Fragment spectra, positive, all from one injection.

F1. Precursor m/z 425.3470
#1 112.0846:85
#2 113.0679:85
#3 114.1035:71 C5H12N3+
#4 116.0705:104 C5H10NO2+
#5 158.0916:332 C6H12N3O2+
#6 159.0943:120
#7 169.1236:77 C10H17O2+
#8 175.1211:585
#9 187.1515:85
#10 322.3153:82
#11 362.3111:89
#12 366.3005:183 C22H40NO3+ (loss of CH5N3)
#13 408.3215:258 C23H42N3O3+ (loss of NH3)
#14 425.3489:999 C23H45N4O3+ precursor
Result: C23H45N4O3+; most likely C23H44N4O3 as [M+H]+. No structure assigned. Class: Carboxylic acids and derivatives. tR 349 s.

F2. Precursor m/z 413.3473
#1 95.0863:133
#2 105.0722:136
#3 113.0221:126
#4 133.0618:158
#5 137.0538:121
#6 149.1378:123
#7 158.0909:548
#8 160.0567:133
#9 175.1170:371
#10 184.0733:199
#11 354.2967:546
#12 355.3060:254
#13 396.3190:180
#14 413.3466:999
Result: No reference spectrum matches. Formula: undetermined. Mass differences fit NH3 to 396.3190. By mass alone: 95.0863 C7H11+. tR 353 s.

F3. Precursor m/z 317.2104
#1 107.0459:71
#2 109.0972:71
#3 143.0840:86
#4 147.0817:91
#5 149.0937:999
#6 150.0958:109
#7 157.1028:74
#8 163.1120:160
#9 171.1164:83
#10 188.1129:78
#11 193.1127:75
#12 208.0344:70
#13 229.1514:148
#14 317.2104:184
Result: C20H29O3+; most likely C20H28O3 as [M+H]+. No structure assigned. Much of the strong signal is not assigned to this ion. tR 358 s.

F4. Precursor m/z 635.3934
#1 107.0828:196
#2 111.0813:137 C7H11O+
#3 147.0442:999 C9H7O2+
#4 147.1225:236
#5 187.1473:319 C14H19+
#6 191.1891:152
#7 201.1605:217
#8 215.1755:148
#9 277.1391:141
#10 317.0559:149
#11 407.3332:152
#12 408.3253:165
#13 409.3472:154 C29H45O+
#14 632.2671:142
Result: Ion formula probably C39H55O7+. tR 361 s.
Structure candidates for C39H54O7 [M+H]+, most likely first: 14% 3-O-trans-p-coumaroyltormentic acid, CC1CCC2(C(=O)O)CCC3(C)C(=CCC4C5(C)CC(O)C(OC(=O)C=Cc6ccc(O)cc6)C(C)(C)C5CCC43C)C2C1(C)O; 10% CC1(C)CCC2(C(=O)O)CCC3(C)C(=CCC4C5(C)CC(O)C(O)C(C)(COC(=O)C=Cc6ccc(O)cc6)C5CCC43C)C2C1; 10% 3-trans-p-Coumaroylrotundic acid, CC1CCC2(C(=O)O)CCC3(C)C(=CCC4C5(C)CCC(OC(=O)C=Cc6ccc(O)cc6)C(C)(CO)C5CCC43C)C2C1(C)O; 6% 3-O-Coumaroylasiatic acid, CC1CCC2(C(=O)O)CCC3(C)C(=CCC4C5(C)CC(O)C(OC(=O)C=Cc6ccc(O)cc6)C(C)(CO)C5CCC43C)C2C1C; 6% CC1CCC2(C(=O)O)CCC3(C)C(=CCC4C5(C)CC(O)C(O)C(C)(COC(=O)C=Cc6ccc(O)cc6)C5CCC43C)C2C1C; 54% not listed

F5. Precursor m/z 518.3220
#1 96.0881:181
#2 104.1066:629 C5H14NO+
#3 122.1063:164
#4 141.0673:217
#5 184.0729:217
#6 205.1196:174
#7 214.0561:236
#8 215.1444:170 C15H19O+
#9 231.1097:210
#10 309.1422:185 C11H27NaO6P+
#11 313.2733:529 C19H37O3+
#12 459.2483:999 C21H41NaO7P+ (loss of C3H9N)
#13 460.2484:204
#14 461.2517:181
Result: Tentatively the lipid LPC 16:0 (C24H50NO7P, [M+Na]+). A better scan would help confirm this. tR 361 s.

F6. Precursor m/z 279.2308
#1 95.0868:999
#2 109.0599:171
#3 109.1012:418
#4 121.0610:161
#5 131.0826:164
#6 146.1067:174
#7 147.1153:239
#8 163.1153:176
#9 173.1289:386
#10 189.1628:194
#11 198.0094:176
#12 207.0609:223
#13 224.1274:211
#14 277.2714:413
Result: Ion formula probably C18H31O2+. Much of the strong signal is not assigned to this ion. tR 362 s.

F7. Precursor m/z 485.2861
#1 98.9856:201
#2 135.0809:147 C9H11O+
#3 155.0068:127
#4 185.0966:122 C13H13O+
#5 188.1405:127
#6 191.0639:111
#7 205.1207:159 C13H17O2+
#8 213.1637:119 C16H21+
#9 230.9910:138
#10 297.1668:119
#11 313.2710:999 C19H37O3+
#12 335.1777:129
#13 368.3238:121
#14 423.2859:170 C21H44O6P+ (loss of CH2O3)
Result: Tentatively the lipid LPG 16:0 (C22H45O9P, [M+H]+). tR 364 s.

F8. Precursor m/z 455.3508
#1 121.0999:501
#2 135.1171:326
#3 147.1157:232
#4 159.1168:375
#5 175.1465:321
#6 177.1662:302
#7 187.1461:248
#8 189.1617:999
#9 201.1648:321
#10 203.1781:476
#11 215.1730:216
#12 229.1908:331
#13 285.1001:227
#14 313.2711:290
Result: Ion formula C30H47O3+; adduct and structure open. Much of the strong signal is not assigned to this ion. tR 368 s.

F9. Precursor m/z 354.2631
#1 109.0998:80 C8H13+
#2 126.0545:75 C6H8NO2+
#3 136.1089:103
#4 137.0948:124 C9H13O+
#5 153.0815:85
#6 154.1236:195 C9H16NO+
#7 164.1074:489 C10H14NO+
#8 165.0861:115
#9 182.1149:716
#10 183.0988:255
#11 200.1278:999 C10H18NO3+
#12 201.1317:157
#13 225.1287:76
#14 312.2536:220 C18H34NO3+ (loss of C2H2O)
Result: C20H36NO4+; most likely C20H35NO4 as [M+H]+. No structure assigned. tR 368 s.

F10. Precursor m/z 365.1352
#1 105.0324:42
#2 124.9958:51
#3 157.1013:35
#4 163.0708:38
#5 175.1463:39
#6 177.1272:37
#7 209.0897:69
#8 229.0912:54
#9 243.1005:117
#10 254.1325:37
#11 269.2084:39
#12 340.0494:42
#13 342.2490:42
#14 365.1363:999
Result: Ion formula probably C20H22NaO5+. Another ion of the same compound would help confirm this. tR 375 s.

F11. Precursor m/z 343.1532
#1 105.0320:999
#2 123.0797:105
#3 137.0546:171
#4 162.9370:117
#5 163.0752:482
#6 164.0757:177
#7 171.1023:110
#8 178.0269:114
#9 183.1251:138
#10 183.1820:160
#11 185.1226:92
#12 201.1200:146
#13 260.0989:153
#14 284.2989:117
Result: Ion formula C20H23O5+; adduct and structure open. Much of the strong signal is not assigned to this ion. tR 380 s.

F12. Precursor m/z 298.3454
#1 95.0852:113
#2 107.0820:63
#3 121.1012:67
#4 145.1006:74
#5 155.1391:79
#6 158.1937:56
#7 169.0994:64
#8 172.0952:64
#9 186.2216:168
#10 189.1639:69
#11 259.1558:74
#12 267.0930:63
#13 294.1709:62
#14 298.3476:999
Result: Ion formula probably C20H44N+. tR 381 s.

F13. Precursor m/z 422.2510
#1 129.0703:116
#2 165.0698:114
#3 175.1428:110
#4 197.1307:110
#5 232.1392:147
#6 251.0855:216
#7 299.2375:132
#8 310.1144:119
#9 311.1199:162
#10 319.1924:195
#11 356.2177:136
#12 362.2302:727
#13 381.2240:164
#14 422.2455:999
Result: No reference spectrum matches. Formula: undetermined. Mass differences fit C2H4O2 to 362.2302. By mass alone: 129.0703 C10H9+. tR 382 s.

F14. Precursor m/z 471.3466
#1 109.1043:201
#2 119.0834:162
#3 147.1155:188 C11H15+
#4 159.1172:195 C12H15+
#5 175.1427:177
#6 177.1646:300 C13H21+
#7 187.1487:250 C14H19+
#8 189.1633:999 C14H21+
#9 201.1610:168
#10 203.1779:395 C15H23+
#11 213.1633:262 C16H21+
#12 215.1781:331 C16H23+
#13 231.1729:383 C16H23O+
#14 453.3372:163 C30H45O3+ (loss of H2O)
Result: Tentatively Gypsogenin, CC1(C)CCC2(C(=O)O)CCC3(C)C(=CCC4C5(C)CCC(O)C(C)(C=O)C5CCC43C)C2C1 or a related isomer (C30H46O4, [M+H]+). tR 384 s.
Structure candidates for C30H46O4 [M+H]+, most likely first: 39% Gypsogenin, CC1(C)CCC2(C(=O)O)CCC3(C)C(=CCC4C5(C)CCC(O)C(C)(C=O)C5CCC43C)C2C1; 8% 6beta-Hydroxy-3-oxo-12-oleanen-28-oic acid, CC1(C)CCC2(C(=O)O)CCC3(C)C(=CCC4C5(C)CCC(=O)C(C)(C)C5C(O)CC43C)C2C1; 7% Lantic acid, CC1CCC2(C(=O)O)CCC3(C)C(=CCC4C56CCC(O)(OC5)C(C)(C)C6CCC43C)C2C1C; 7% Lantanolic acid, CC1(C)CCC2(C(=O)O)CCC3(C)C(=CCC4C56CCC(O)(OC5)C(C)(C)C6CCC43C)C2C1; 6% 2-Hydroxy-3-oxo-12-oleanen-28-oic acid, CC1(C)CCC2(C(=O)O)CCC3(C)C(=CCC4C5(C)CC(O)C(=O)C(C)(C)C5CCC43C)C2C1; 33% not listed

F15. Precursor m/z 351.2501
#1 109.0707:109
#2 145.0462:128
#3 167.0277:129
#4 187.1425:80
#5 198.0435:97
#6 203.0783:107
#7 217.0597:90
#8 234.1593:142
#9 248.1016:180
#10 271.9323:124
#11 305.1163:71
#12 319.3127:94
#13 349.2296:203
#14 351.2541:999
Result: Ion formula probably C21H35O4+. A better scan would help confirm this. tR 387 s.

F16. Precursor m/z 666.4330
#1 184.0723:999 C5H15NO4P+
#2 185.0717:79
#3 538.2469:31
#4 565.2429:102
#5 566.2451:30
#6 582.2421:91
#7 583.2623:33
#8 609.2166:43
#9 610.2488:29
#10 622.0313:170
#11 623.2483:38
#12 651.2449:93
#13 652.2389:39
#14 666.4385:80 C33H65NO10P+ precursor
Result: C33H65NO10P+; most likely C33H64NO10P as [M+H]+. No structure assigned. Class: Glycerophospholipids. tR 393 s.

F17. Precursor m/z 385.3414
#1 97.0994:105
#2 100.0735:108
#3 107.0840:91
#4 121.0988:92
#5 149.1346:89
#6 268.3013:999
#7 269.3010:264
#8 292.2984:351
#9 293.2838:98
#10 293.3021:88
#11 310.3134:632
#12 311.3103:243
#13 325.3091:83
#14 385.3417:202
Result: Ion formula probably C22H45N2O3+. A better scan would help confirm this. tR 396 s.

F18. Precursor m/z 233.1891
#1 109.9239:156
#2 131.0847:165 C10H11+
#3 133.1017:160 C10H13+
#4 147.1181:116 C11H15+ (loss of C5H10O)
#5 165.0932:147
#6 173.1314:116 C13H17+ (loss of C3H8O)
#7 175.0977:209
#8 188.1103:108
#9 190.0952:91
#10 201.1297:261
#11 203.1419:149 C14H19O+ (loss of C2H6)
#12 217.1577:903 C15H21O+ (loss of CH4)
#13 218.1634:145
#14 233.1916:999 C16H25O+ precursor
Result: C16H25O+; most likely C16H24O as [M+H]+. No structure assigned. A better scan would help confirm this. tR 397 s.

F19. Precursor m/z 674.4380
#1 147.0409:96
#2 152.0995:75
#3 158.1052:87
#4 184.0715:999
#5 205.0774:85
#6 227.1261:76 C12H19O4+
#7 275.1227:81
#8 295.0943:87
#9 345.0600:80
#10 359.2169:83 C15H36O7P+
#11 535.4138:79 C29H60O6P+
#12 548.1975:80
#13 656.1694:80
#14 672.3975:81
Result: Likely the lipid PS 29:1 (C35H66NO10P, [M+H-H2O]+). tR 402 s.

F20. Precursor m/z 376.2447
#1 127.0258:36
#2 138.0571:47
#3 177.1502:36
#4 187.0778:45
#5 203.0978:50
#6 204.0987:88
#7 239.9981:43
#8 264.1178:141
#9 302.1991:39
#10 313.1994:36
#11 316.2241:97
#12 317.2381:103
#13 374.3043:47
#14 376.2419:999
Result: Ion formula probably C20H35NNaO4+. A better scan would help confirm this. tR 413 s.

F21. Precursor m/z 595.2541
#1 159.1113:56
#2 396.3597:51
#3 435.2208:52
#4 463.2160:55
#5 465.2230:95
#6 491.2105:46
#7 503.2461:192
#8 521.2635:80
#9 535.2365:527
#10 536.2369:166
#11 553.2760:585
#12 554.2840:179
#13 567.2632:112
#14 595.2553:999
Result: C34H35N4O6+; most likely C34H34N4O6 as [M+H]+. No structure assigned. tR 420 s.

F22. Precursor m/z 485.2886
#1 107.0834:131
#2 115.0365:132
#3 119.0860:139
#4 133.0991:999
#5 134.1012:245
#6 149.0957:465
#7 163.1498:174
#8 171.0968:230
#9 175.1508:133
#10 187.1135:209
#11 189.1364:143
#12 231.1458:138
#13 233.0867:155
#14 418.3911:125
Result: Ion formula probably C29H41O6+. A better scan would help confirm this. Much of the strong signal is not assigned to this ion. tR 423 s.

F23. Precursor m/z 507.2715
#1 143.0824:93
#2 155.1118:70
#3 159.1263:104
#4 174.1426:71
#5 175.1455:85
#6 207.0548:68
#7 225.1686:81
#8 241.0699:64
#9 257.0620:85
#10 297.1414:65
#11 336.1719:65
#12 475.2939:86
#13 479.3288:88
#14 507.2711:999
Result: Ion formula probably C29H40NaO6+. Another ion of the same compound would help confirm this. tR 423 s.

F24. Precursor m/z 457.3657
#1 109.0998:205 C8H13+
#2 119.0847:244 C9H11+
#3 121.0980:127
#4 123.1142:119
#5 135.1172:133 C10H15+
#6 147.1160:189 C11H15+
#7 149.1297:191
#8 163.1502:190
#9 187.1511:269
#10 189.1616:353
#11 191.1791:999 C14H23+
#12 203.1787:784 C15H23+
#13 205.1974:158
#14 249.1870:132
Result: Ion formula C30H49O3+; adduct and structure open. A better scan would help confirm this. tR 426 s.

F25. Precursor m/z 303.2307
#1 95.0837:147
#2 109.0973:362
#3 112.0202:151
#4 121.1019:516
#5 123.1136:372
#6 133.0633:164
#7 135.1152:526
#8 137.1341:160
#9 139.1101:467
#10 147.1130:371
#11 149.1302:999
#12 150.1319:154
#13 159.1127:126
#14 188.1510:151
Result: Ion formula C20H31O2+; adduct and structure open. Much of the strong signal is not assigned to this ion. tR 426 s.

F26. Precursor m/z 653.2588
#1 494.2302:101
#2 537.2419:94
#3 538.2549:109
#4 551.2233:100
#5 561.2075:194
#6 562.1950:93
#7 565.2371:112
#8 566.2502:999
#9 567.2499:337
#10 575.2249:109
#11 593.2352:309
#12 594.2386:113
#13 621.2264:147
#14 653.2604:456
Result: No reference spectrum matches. Formula candidates: C36H37N4O8+ (96% of fragment height). Mass differences fit C2H4O2 to 593.2352. tR 427 s.

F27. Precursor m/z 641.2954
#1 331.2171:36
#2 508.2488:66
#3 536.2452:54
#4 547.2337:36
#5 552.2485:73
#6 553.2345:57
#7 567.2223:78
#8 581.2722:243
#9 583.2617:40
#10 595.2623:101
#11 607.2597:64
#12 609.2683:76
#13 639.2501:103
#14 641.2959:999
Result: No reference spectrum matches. Formula: undetermined. Mass differences fit CH4O to 609.2683, C2H4O2 to 581.2722. tR 429 s.

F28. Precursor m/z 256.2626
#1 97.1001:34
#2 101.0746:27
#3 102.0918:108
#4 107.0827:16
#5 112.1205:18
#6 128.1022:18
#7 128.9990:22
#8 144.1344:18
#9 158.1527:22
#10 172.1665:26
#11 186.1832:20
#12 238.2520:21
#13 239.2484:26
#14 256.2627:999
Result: C16H34NO+; most likely C16H33NO as [M+H]+. No structure assigned. tR 430 s.

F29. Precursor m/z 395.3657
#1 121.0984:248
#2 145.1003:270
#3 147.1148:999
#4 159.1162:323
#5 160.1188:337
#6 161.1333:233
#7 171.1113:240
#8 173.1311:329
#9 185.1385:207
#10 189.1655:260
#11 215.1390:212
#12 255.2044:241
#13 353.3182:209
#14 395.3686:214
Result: Ion formula probably C29H47+. Much of the strong signal is not assigned to this ion. tR 430 s.

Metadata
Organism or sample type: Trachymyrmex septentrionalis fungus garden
MS platform: maXis
This injection: method: reverse phase C18, ESI positive, maXis Q-TOF; latitude and longitude as deposited: 34.58 N, 78.45 W; extract: dichloromethane-methanol 2:1; material: fungus garden
Dataset: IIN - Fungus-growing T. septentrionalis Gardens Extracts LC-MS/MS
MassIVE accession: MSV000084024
